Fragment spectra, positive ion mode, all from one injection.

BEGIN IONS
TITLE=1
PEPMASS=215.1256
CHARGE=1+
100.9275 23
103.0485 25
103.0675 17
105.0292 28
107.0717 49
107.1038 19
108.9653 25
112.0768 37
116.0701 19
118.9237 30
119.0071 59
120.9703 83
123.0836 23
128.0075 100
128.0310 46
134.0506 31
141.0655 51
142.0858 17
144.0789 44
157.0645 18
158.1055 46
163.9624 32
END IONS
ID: Small ions: 141.0655 C6H9N2O2+. No formula scored well. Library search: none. RT 373 s.

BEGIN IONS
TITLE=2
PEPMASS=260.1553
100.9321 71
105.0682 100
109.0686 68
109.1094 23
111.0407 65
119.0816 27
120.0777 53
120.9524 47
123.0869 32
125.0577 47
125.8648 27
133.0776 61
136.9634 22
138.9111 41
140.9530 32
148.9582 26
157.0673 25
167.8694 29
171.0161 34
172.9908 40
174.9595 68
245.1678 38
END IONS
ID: No formula scored well. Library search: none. RT 374 s.

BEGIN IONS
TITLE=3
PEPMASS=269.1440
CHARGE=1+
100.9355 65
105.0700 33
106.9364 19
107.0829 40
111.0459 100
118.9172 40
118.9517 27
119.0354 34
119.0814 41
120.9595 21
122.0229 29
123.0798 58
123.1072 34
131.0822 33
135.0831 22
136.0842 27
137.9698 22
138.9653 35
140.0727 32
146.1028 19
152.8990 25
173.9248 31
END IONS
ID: No formula scored well. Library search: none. RT 379 s.

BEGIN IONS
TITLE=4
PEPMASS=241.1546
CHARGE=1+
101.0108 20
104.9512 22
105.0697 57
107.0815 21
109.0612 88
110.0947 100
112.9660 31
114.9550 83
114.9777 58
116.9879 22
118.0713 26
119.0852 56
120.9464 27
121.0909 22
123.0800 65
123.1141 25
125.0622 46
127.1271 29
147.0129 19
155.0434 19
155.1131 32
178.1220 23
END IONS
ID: Tentative composition C12H21N2O3+. Much of the strong signal is not assigned to this ion. RT 386 s.

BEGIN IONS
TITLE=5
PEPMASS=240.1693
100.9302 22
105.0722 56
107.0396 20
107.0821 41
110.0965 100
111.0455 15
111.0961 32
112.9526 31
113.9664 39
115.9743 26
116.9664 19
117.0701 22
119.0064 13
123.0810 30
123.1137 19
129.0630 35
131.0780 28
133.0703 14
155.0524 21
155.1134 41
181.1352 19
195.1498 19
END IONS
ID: Small ions: 110.0965 C7H12N+. No formula scored well. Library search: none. RT 387 s.

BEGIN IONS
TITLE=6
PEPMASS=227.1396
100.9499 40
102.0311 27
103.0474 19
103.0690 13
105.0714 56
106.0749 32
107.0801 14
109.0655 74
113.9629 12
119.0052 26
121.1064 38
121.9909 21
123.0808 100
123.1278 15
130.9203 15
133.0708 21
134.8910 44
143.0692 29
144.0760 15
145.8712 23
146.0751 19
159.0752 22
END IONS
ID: Small ions: 109.0655 C7H9O+. No formula scored well. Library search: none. RT 390 s.

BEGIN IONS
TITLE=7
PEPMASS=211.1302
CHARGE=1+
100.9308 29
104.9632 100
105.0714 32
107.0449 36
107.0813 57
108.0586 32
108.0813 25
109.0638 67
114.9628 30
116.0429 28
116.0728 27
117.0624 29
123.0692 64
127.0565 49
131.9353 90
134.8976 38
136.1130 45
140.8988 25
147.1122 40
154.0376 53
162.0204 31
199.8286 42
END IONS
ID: Small ions: 147.1122 C6H15N2O2+. No formula scored well. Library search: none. RT 393 s.

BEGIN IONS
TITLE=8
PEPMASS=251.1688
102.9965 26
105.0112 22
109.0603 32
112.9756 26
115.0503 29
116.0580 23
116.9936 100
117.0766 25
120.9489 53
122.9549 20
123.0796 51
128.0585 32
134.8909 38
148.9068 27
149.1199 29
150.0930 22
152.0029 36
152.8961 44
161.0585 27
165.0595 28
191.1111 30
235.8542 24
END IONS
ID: No formula scored well. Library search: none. RT 395 s.

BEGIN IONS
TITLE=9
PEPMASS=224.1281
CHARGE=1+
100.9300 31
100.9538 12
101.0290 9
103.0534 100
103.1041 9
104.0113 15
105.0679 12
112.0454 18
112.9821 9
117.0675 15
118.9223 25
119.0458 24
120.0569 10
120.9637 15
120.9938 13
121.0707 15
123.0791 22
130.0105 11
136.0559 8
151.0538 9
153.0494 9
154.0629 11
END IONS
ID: Tentative composition C12H18NO3+. Much of the strong signal is not assigned to this ion. RT 397 s.

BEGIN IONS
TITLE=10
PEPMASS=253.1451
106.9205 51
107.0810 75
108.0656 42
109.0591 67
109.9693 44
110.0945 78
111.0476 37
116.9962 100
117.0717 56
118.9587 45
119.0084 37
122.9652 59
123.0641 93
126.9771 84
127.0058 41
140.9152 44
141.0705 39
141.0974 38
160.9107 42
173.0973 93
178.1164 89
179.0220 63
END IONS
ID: No formula scored well. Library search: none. RT 403 s.

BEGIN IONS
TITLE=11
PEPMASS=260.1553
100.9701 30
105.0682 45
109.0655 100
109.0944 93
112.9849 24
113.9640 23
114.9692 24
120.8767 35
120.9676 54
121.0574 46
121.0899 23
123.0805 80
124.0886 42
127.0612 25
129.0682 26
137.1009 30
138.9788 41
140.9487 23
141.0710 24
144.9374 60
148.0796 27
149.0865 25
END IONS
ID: No formula scored well. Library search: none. RT 409 s.

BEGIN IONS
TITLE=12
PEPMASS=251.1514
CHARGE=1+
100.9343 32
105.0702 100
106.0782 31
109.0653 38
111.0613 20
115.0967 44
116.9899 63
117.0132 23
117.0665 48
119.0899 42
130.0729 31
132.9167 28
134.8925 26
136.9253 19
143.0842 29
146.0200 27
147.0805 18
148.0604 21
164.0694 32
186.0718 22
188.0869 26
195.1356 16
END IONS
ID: Small ions: 115.0967 C4H11N4+, 105.0702 C8H9+. No formula scored well. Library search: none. RT 411 s.

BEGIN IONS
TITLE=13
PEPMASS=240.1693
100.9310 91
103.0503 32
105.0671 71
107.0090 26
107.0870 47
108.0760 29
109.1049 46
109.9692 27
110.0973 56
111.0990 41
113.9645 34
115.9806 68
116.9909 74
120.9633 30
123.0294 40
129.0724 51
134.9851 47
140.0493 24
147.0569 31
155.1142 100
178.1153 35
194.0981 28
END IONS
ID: No formula scored well. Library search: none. RT 414 s.

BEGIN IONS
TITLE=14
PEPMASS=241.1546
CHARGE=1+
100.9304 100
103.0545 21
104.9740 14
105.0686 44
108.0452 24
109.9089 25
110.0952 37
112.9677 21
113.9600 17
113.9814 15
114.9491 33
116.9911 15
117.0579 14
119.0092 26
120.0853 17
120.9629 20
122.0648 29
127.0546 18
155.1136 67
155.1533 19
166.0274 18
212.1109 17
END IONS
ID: Tentative composition C12H21N2O3+. Much of the strong signal is not assigned to this ion. RT 415 s.

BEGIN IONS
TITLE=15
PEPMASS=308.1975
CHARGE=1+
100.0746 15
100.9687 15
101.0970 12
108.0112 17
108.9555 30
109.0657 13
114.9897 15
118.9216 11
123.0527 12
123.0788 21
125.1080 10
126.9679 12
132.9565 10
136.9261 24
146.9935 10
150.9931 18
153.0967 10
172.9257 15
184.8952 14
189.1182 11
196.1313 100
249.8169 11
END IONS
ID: Tentative composition C16H26N3O3+. Much of the strong signal is not assigned to this ion. RT 416 s.

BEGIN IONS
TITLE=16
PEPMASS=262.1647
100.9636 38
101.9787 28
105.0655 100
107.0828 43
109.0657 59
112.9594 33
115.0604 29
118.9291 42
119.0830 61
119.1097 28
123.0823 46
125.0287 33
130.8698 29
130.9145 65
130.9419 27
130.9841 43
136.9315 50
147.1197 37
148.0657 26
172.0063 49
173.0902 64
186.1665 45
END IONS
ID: No formula scored well. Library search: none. RT 423 s.

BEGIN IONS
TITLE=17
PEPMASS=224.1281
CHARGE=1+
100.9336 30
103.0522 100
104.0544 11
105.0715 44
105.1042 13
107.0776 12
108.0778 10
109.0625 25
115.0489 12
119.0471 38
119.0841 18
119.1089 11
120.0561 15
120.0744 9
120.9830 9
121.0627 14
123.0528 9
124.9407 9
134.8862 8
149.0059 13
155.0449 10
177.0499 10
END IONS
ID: Tentative composition C12H18NO3+. Much of the strong signal is not assigned to this ion. RT 424 s.

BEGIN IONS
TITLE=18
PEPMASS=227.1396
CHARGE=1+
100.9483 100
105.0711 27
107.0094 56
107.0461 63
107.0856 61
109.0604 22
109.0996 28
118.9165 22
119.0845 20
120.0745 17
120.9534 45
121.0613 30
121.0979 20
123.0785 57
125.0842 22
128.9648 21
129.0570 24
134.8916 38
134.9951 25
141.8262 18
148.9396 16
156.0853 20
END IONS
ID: Small ions: 107.0856 C8H11+, 105.0711 C8H9+. No formula scored well. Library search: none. RT 425 s.

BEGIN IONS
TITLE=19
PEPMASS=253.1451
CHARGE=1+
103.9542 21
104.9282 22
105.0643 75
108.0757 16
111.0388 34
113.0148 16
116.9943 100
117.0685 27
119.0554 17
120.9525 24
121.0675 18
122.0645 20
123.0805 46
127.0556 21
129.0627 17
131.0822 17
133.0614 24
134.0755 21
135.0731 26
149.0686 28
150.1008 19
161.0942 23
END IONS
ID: Tentative composition C14H21O4+. This spectrum alone may not be enough to confirm it. Much of the strong signal is not assigned to this ion. RT 431 s.

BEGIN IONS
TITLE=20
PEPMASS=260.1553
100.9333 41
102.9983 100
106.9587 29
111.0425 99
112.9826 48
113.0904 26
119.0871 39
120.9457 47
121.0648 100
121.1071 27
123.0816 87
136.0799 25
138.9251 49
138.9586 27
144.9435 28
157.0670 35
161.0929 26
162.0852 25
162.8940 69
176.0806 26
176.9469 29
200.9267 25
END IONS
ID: No formula scored well. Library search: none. RT 436 s.

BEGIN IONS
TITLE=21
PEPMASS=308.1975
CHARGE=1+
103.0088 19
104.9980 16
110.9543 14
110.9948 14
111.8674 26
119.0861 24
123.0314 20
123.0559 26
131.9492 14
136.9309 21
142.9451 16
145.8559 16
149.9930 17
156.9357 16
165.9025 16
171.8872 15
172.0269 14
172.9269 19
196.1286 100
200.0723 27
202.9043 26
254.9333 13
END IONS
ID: Small ions: 119.0861 C9H11+. No formula scored well. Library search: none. RT 442 s.

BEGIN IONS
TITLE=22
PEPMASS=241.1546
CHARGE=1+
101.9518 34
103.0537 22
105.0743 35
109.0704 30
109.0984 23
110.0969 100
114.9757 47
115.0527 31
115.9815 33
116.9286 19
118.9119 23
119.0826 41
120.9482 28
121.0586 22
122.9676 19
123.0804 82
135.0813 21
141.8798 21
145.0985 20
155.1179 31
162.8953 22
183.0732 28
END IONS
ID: Tentative composition C12H21N2O3+. Much of the strong signal is not assigned to this ion. RT 443 s.

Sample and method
Listed for the study as a whole: rat, mouse
Mass spectrometer: 6530 QTOF/MS
Preparation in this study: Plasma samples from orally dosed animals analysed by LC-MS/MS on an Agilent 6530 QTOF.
Run details: time: 4 h; material: plasma
Data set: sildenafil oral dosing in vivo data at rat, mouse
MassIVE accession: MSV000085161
